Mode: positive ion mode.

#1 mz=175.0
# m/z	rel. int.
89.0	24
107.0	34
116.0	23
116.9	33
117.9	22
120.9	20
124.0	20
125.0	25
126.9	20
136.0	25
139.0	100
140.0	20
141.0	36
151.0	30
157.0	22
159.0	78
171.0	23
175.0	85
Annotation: Likely inorganic or metal-containing ion. Elutes at 1.3 min.

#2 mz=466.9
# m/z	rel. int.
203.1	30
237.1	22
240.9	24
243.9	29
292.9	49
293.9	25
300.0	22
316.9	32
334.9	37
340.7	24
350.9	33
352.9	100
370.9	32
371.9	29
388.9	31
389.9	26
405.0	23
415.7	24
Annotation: Likely inorganic or metal-containing ion. Elutes at 1.4 min.

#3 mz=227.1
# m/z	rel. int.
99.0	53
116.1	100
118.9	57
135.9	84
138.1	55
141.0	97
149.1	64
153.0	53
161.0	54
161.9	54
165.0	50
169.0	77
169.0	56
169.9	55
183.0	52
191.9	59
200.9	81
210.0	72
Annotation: The ion is C11H12N2NaO2+. Another ion of the same compound would help confirm this. Elutes at 1.4 min.

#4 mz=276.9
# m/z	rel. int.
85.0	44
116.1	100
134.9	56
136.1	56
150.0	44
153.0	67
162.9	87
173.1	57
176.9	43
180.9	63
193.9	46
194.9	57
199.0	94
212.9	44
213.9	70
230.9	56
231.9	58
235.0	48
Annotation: Likely inorganic or metal-containing ion. Elutes at 1.4 min.

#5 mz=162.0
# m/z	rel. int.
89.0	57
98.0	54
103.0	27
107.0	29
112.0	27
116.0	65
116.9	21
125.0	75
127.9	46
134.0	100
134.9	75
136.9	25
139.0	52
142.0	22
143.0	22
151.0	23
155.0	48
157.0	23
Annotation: Likely inorganic or metal-containing ion. Elutes at 1.5 min.

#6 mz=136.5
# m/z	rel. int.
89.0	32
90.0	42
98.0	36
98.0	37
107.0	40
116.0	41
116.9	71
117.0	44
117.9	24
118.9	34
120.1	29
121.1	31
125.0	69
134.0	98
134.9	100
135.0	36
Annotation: Likely inorganic or metal-containing ion. Elutes at 1.5 min.

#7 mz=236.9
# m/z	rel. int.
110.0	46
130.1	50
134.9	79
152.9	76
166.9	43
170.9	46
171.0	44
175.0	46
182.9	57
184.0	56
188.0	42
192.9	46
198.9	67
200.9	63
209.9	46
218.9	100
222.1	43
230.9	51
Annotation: Likely inorganic or metal-containing ion. Elutes at 1.5 min.

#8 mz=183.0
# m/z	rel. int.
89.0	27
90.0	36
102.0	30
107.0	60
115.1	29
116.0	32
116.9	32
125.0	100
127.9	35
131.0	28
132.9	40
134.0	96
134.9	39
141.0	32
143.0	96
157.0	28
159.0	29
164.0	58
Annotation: Likely inorganic or metal-containing ion. Elutes at 1.6 min.

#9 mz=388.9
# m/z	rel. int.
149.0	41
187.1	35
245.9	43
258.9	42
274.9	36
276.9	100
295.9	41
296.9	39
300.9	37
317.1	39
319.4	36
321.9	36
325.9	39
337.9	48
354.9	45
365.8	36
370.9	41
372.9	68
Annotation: Likely inorganic or metal-containing ion. Elutes at 1.6 min.

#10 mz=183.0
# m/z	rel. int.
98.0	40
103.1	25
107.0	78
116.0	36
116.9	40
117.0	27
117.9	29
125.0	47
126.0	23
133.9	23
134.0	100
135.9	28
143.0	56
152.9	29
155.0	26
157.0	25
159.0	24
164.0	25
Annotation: Likely inorganic or metal-containing ion. Elutes at 1.6 min.

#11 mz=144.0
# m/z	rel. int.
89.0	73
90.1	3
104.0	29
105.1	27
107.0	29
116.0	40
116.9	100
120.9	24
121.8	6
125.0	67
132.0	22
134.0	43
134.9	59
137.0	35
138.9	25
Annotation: Likely inorganic or metal-containing ion. Elutes at 1.6 min.

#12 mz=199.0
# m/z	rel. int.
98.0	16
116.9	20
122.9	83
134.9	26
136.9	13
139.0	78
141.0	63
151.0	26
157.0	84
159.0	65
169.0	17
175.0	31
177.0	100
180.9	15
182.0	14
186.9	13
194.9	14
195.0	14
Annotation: Likely inorganic or metal-containing ion. Elutes at 1.6 min.

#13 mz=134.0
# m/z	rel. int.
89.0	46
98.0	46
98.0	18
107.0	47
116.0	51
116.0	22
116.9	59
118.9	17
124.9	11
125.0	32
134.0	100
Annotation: Likely inorganic or metal-containing ion. Elutes at 1.6 min.

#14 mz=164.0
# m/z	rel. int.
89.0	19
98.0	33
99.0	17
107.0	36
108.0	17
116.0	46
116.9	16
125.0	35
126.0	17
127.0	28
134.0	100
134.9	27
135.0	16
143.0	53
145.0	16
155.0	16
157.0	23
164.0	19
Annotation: Likely inorganic or metal-containing ion. Elutes at 1.6 min.

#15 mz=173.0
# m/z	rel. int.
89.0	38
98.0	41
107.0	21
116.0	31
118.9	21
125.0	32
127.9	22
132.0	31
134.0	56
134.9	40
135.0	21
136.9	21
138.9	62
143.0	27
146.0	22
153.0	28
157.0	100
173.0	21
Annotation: Likely inorganic or metal-containing ion. Elutes at 1.6 min.

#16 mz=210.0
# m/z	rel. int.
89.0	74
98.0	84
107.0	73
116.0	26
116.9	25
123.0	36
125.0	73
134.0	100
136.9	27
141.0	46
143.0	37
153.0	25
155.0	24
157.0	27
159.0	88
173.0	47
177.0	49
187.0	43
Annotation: Likely inorganic or metal-containing ion. Elutes at 1.7 min.

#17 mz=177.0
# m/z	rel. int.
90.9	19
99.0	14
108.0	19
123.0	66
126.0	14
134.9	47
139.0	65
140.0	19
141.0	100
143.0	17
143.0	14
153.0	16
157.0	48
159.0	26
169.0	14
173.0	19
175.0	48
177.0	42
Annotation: Likely inorganic or metal-containing ion. Elutes at 1.7 min.

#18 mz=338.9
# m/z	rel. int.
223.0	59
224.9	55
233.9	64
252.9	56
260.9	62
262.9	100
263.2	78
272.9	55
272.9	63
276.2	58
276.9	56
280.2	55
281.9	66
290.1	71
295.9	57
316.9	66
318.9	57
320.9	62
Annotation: Likely inorganic or metal-containing ion. Elutes at 1.7 min.

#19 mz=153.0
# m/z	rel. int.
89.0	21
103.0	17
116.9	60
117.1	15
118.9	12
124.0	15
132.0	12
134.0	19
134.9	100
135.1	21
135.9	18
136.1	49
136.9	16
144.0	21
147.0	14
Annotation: Likely inorganic or metal-containing ion. Elutes at 1.7 min.

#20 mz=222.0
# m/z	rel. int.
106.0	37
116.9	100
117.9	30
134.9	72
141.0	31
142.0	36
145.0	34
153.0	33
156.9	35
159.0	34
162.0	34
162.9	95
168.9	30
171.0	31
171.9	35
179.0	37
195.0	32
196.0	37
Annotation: Likely inorganic or metal-containing ion. Elutes at 1.7 min.

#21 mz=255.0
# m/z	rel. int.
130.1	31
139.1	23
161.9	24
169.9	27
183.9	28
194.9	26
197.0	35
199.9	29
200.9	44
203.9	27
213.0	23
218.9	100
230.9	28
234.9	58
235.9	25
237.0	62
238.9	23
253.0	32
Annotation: Likely inorganic or metal-containing ion. Elutes at 1.7 min.

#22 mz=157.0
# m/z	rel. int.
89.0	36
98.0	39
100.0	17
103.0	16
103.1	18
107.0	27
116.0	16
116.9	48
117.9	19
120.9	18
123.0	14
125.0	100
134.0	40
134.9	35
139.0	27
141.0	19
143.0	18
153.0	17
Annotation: Likely inorganic or metal-containing ion. Elutes at 1.8 min.

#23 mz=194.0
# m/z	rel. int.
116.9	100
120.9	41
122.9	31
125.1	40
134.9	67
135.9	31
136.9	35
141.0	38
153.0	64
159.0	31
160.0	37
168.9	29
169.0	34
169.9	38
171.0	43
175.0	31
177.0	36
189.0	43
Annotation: Likely inorganic or metal-containing ion. Elutes at 1.8 min.

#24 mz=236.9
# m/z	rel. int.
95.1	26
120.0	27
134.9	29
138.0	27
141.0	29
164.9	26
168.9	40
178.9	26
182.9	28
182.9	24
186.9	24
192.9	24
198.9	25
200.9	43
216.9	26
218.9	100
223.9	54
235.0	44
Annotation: Likely inorganic or metal-containing ion. Elutes at 1.9 min.

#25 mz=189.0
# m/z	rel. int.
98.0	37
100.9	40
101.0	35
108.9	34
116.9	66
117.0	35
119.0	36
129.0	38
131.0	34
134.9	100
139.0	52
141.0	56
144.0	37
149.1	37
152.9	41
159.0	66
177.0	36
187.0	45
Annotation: Likely inorganic or metal-containing ion. Elutes at 1.9 min.

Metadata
Sample origin: Homo sapiens
Instrument: maXis
Sample metadata: material: sputum; clinical group: cystic fibrosis; extract: ethyl acetate then methanol; method: maXis qTOF, positive mode
Dataset: 4y longitudinal
